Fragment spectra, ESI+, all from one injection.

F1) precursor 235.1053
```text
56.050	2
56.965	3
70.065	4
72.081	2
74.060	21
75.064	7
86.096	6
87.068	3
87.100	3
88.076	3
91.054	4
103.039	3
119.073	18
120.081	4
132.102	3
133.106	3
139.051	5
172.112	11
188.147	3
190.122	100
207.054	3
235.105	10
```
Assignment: Ion formula C10H16N2NaO3+; adduct and structure open. This ion alone may not settle the call. Some main peaks are unassigned, so the spectrum may be mixed. Retention 40 s.

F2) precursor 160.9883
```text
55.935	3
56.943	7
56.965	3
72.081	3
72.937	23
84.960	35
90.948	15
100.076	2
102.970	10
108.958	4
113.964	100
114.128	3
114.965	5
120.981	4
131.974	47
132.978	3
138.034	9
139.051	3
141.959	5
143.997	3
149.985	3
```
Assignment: Reads as inorganic or metal-containing ion. Retention 12 s.

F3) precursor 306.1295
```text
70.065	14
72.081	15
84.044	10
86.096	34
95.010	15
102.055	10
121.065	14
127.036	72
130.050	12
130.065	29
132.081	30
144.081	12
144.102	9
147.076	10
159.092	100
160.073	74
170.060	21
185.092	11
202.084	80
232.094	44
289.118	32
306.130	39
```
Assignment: Ranked ion formulas (unconfirmed): C11H20N3O7+, score 0.14. Small ions: 147.076 C5H11N2O3+, 144.081 C10H10N+, 132.081 C9H10N+, 130.065 C9H8N+, 130.050 C5H8NO3+, 121.065 C8H9O+, 102.055 C4H8NO2+, 86.096 C5H12N+, 84.044 C4H6NO+, 72.081 C4H10N+, 70.065 C4H8N+. Often a marker: 130.065 (indole methylene), 86.096 (leucine or isoleucine immonium); isomers are possible. Retention 33 s.

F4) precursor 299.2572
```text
55.055	24 C4H7+
57.070	100 C4H9+
67.055	39 C5H7+
69.070	60 C5H9+
71.086	97 C5H11+
81.070	89 C6H9+
83.086	68 C6H11+
89.060	56
95.085	53 C7H11+
97.101	68 C7H13+
107.085	33 C8H11+
109.101	40 C8H13+
111.117	32 C8H15+
123.117	55 C9H15+
133.086	35
133.101	24
141.127	81 C9H17O+
245.226	33 C18H29+ (loss of 3 H2O)
248.940	21
263.236	20 C18H31O+ (loss of 2 H2O)
283.174	21
299.257	28 precursor
```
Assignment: C18H35O3+; most likely C18H34O3 as [M+H]+. No structure assigned. Retention 7 s.
Structure candidates for C18H34O3 [M+H]+, most likely first: 9-Oxooctadecanoic acid, CCCCCCCCCC(=O)CCCCCCCC(=O)O: 30%; 10-Oxooctadecanoic acid, CCCCCCCCC(=O)CCCCCCCCC(=O)O: 5%; FA 18:1+1O, CCCCCCCCC1OC1CCCCCCCC(=O)O: 4%; other: 61%

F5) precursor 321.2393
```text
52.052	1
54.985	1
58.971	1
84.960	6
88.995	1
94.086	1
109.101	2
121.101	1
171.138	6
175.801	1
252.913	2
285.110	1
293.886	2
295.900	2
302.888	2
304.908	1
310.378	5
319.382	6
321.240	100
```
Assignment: Ion formula C18H34NaO3+; adduct and structure open. This ion alone may not settle the call. Retention 12 s.

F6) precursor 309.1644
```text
84.082	37 C5H10N+
110.060	11 C6H8NO+
121.028	9 C7H5O2+
128.070	61 C6H10NO2+
130.086	16 C6H12NO2+ (piece *CCCCC(N)C(=O)O)
146.081	11 C6H12NO3+
158.081	18 C7H12NO3+
167.034	7 C8H7O4+
176.070	8 C10H10NO2+
200.091	9 C9H14NO4+
212.092	7 C10H14NO4+ (loss of C2H11NO3)
225.123	30 C11H17N2O3+ (loss of CH8O4)
226.071	7
238.107	12 C12H16NO4+ (loss of H9NO3)
256.118	25 C12H18NO5+ (loss of 2 H2O + NH3)
273.144	19 C12H21N2O5+ (loss of 2 H2O)
274.093	10
274.128	100 C12H20NO6+ (loss of H2O + NH3)
291.154	11 C12H23N2O6+ (loss of H2O)
292.102	7
292.138	25 C12H22NO7+ (loss of NH3)
309.165	18 precursor
```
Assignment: [M+H]+ of C12H24N2O7, probably fructosyl-lysine, NC(CCCCNCC(=O)C(O)C(O)C(O)CO)C(=O)O. Retention 16 s.
Structure candidates for C12H24N2O7 [M+H]+, most likely first: fructosyl-lysine, NC(CCCCNCC(=O)C(O)C(O)C(O)CO)C(=O)O: 80%; NCCCCC(NCC(=O)C(O)C(O)C(O)CO)C(=O)O: 5%; other: 15%

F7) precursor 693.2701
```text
91.054	5 C7H7+
120.081	10 C8H10N+
126.055	28 C6H8NO2+
138.055	88 C7H8NO2+
143.058	6
144.065	14 C6H10NO3+
166.086	7 C9H12NO2+
168.065	35 C8H10NO3+
186.076	31 C8H12NO4+
198.091	14 C13H12NO+
204.087	51 C8H14NO5+
222.044	8
244.097	45 C14H14NO3+
246.112	7 C14H16NO3+
264.054	8
264.123	6 C14H18NO4+
274.106	6 C15H16NO4+
292.117	100 C15H18NO5+
293.121	8
310.128	26 C15H20NO6+
366.139	21 C14H24NO10+
369.112	8
```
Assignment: Ion formula probably C29H45N2O17+. Retention 29 s.

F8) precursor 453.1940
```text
70.065	8 C4H8N+
72.081	4 C4H10N+
86.096	7 C5H12N+
110.071	7 C5H8N3+
114.102	4 C5H12N3+
126.055	4 C6H8NO2+
130.065	14 C9H8N+
171.138	3 C10H19O2+
188.071	18 C11H10NO2+
205.097	7 C11H13N2O2+
249.061	41
261.053	14
261.130	4 C10H22NaO6+
303.066	3
303.140	53 C12H24NaO7+
308.158	16 C13H23N3NaO4+
333.151	9 C13H26NaO8+
350.169	40 C15H25N3NaO5+
357.152	13
375.164	4 C16H24N4NaO5+ (loss of C2H6O3)
393.175	14 C16H26N4NaO6+ (loss of C2H4O2)
453.193	100 precursor
```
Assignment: C18H30N4NaO8+; most likely C18H30N4O8 as [M+Na]+. No structure assigned. This scan alone may not settle the call. Retention 53 s.

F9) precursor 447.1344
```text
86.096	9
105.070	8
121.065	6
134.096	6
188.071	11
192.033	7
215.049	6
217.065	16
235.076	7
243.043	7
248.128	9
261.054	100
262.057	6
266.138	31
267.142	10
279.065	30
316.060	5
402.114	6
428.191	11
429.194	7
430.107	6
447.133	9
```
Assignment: Ranked ion formulas (unconfirmed): C20H23N4O6S+, score 0.13. Small ions: 134.096 C9H12N+, 121.065 C8H9O+, 105.070 C8H9+, 86.096 C5H12N+. Retention 54 s.

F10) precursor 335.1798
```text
74.060	11 C3H8NO+
86.096	43 C5H12N+
101.071	12 C4H9N2O+
110.060	7 C6H8NO+
136.076	22 C8H10NO+
138.091	11 C8H12NO+
142.123	6 C8H16NO+
143.117	8 C7H15N2O+
154.086	7 C8H12NO2+
172.097	9 C8H14NO3+
178.122	19 C11H16NO+
187.144	70 C9H19N2O2+
188.147	14
199.108	7 C9H15N2O3+
210.112	7 C11H16NO3+
215.139	13 C10H19N2O3+
233.070	10
235.144	14 C13H19N2O2+
281.149	100 C14H21N2O4+ (loss of 3 H2O)
282.153	8
299.159	10 C14H23N2O5+ (loss of 2 H2O)
318.153	9 C14H24NO7+ (loss of NH3)
```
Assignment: C14H27N2O7+; most likely C14H26N2O7 as [M+H]+. No structure assigned. This scan alone may not settle the call. Retention 31 s.

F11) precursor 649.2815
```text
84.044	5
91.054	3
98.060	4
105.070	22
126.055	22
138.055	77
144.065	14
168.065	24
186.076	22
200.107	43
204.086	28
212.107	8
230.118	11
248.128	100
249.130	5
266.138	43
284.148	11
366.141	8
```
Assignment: Ranked ion formulas (unconfirmed): C28H45N2O15+, score 0.29. Small ions: 168.065 C8H10NO3+, 144.065 C6H10NO3+, 138.055 C7H8NO2+, 126.055 C6H8NO2+, 105.070 C8H9+. Retention 40 s.

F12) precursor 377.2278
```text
70.065	10 C4H8N+
72.081	13 C4H10N+
83.049	6 C5H7O+
84.044	6 C4H6NO+
86.096	32 C5H12N+
110.060	14 C6H8NO+
116.071	12 C5H10NO2+
120.081	7 C8H10N+
132.102	7 C6H14NO2+
136.076	10 C8H10NO+
178.122	42 C11H16NO+
180.138	16 C11H18NO+
196.133	10 C11H18NO2+
198.975	9
214.143	21 C11H20NO3+
227.201	9 C14H27O2+
323.196	100 C17H27N2O4+ (loss of 3 H2O)
324.199	9
341.207	8 C17H29N2O5+ (loss of 2 H2O)
359.219	9 C17H31N2O6+ (loss of H2O)
360.044	9
360.165	7
```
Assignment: C17H33N2O7+; most likely C17H32N2O7 as [M+H]+. No structure assigned. Retention 59 s.

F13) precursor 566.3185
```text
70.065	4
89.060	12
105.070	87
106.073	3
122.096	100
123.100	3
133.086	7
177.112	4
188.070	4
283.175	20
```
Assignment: Ranked ion formulas (unconfirmed): C26H48NO12+, score 0.22. Small ions: 122.096 C8H12N+, 105.070 C8H9+, 89.060 C4H9O2+. Retention 51 s.

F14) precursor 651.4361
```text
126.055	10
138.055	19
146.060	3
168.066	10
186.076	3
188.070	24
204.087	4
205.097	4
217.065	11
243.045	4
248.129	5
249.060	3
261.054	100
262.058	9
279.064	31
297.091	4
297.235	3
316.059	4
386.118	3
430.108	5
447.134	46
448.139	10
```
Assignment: Small ions: 168.066 C8H10NO3+, 138.055 C7H8NO2+, 126.055 C6H8NO2+. Retention 53 s.

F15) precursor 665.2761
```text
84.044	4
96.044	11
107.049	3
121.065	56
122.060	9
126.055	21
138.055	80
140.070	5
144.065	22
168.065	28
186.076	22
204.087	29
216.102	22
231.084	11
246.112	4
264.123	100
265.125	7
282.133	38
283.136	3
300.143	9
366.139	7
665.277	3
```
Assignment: Ranked ion formulas (unconfirmed): C28H45N2O16+, score 0.52. If right, neutral C28H41NO16, [M+NH4]+. Under C28H45N2O16+: fragment formulas: 366.139 C14H24NO10+, 300.143 C14H22NO6+, 282.133 C14H20NO5+, 264.123 C14H18NO4+, 216.102 C13H14NO2+, 204.087 C8H14NO5+, 186.076 C8H12NO4+, 168.065 C8H10NO3+, 144.065 C6H10NO3+, 140.070 C7H10NO2+, 138.055 C7H8NO2+, 126.055 C6H8NO2+, 122.060 C7H8NO+, 121.065 C8H9O+, 96.044 C5H6NO+, 84.044 C4H6NO+. Retention 25 s.

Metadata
Sample origin: Homo sapiens
Instrument: Q Exactive
Study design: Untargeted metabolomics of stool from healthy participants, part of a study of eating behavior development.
Sample: method: C18 RP-UHPLC, Q Exactive, positive mode; extract: ethanol-water (9:1); clinical group: healthy; material: stool
Data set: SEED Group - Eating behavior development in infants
